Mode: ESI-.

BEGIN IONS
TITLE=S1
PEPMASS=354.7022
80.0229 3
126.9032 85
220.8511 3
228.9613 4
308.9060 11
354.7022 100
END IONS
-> Reads as inorganic or metal-containing ion. Confidence 0.80. RT = 20.2 min CE 25.

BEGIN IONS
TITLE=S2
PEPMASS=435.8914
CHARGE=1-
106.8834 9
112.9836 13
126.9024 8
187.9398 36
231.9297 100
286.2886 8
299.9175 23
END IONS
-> Reads as inorganic or metal-containing ion. Confidence 0.80. RT = 20.2 min CE 25.

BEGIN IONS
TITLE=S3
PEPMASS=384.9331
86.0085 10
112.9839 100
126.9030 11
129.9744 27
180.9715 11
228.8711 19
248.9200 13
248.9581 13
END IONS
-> Reads as inorganic or metal-containing ion. Confidence 0.80. RT = 20.2 min CE 25.

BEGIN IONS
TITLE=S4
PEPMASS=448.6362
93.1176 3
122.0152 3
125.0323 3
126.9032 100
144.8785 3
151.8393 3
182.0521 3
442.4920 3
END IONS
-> Reads as inorganic or metal-containing ion. Confidence 0.65. RT = 20.2 min CE 25.

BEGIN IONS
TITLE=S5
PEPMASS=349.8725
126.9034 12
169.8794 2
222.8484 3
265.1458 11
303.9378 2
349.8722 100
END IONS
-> Reads as inorganic or metal-containing ion. Confidence 0.80. RT = 20.2 min CE 25.

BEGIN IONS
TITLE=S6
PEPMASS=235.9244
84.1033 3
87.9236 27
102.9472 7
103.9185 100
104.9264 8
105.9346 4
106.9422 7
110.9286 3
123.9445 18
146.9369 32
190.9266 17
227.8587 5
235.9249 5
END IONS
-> Reads as inorganic or metal-containing ion. Confidence 0.80. RT = 20.2 min CE 25.

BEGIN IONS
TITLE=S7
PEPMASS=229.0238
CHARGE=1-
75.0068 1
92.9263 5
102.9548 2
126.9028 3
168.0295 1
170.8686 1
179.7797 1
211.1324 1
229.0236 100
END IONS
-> Reads as inorganic or metal-containing ion. Confidence 0.80. RT = 20.2 min CE 25.

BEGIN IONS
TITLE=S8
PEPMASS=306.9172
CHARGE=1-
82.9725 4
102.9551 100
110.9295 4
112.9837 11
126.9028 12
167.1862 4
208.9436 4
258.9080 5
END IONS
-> Reads as inorganic or metal-containing ion. Confidence 0.80. RT = 20.1 min CE 25.

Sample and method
Instrument: Thermo Q Exactive Plus Orbitrap
Method: negative mode, reversed phase C18
Run type: pooled QC
Sample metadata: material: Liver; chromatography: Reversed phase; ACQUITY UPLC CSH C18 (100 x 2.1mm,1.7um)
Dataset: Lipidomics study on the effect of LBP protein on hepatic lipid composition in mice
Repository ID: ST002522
